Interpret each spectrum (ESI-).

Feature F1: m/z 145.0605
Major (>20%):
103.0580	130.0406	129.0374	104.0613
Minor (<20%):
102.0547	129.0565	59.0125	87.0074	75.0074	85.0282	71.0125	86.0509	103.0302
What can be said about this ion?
The ion is C5H9N2O3-. This scan alone may not settle the call. Much of the strong signal is not assigned to this ion. Elutes at 7.8 min. CE 40.

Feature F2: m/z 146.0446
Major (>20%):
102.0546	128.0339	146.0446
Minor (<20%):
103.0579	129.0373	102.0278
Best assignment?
Losses from the precursor: H2O to 128.0339, CO2 to 102.0546. Elutes at 7.9 min. CE 35.

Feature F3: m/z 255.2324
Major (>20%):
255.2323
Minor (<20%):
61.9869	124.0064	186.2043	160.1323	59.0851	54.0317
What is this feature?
Best ion formula, uncertain: C16H31O2-. Elutes at 7.9 min. CE 35.

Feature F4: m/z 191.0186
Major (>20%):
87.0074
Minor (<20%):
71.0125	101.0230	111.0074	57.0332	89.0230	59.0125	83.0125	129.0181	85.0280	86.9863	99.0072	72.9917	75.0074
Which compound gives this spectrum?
Likely formula C6H8O7 ([M-H]-, ion C6H7O7-). Elutes at 7.9 min. CE 35.

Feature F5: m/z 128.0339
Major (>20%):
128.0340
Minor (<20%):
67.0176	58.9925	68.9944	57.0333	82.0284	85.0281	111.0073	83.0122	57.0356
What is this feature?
Losses from the precursor: NH3 to 111.0073, HNCO to 85.0281, CH3NO to 83.0122, CH2O2 to 82.0284. Small ions: 57.0356 C3H5O-. Elutes at 7.9 min. CE 35.

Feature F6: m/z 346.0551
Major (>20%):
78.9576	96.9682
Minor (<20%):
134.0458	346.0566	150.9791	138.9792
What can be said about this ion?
Best ion formula, uncertain: C9H17NO11P-. This ion alone may not settle the call. Elutes at 8.0 min. CE 35.

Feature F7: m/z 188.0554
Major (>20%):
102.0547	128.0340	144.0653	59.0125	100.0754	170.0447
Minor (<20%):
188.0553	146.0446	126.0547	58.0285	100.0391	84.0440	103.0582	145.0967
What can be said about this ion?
The ion is C7H10NO5-. This scan alone may not settle the call. Elutes at 8.0 min. CE 35.

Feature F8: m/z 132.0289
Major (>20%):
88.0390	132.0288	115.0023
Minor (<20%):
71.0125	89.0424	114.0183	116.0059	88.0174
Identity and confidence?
Losses from the precursor: NH3 to 115.0023, CO2 to 88.0390. Elutes at 8.0 min. CE 35.

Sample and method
Source: Mus musculus
Instrument: Thermo Q Exactive Orbitrap
Study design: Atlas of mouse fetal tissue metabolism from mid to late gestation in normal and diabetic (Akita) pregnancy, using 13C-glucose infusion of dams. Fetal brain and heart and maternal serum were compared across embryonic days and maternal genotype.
Health: normal pregnancy (euglycemic)
Time: embryonic day 15
Treatment: 13C-glucose infusion of dam for 3 hours
Material: fetal brain
Genotype: wild type dam
Project: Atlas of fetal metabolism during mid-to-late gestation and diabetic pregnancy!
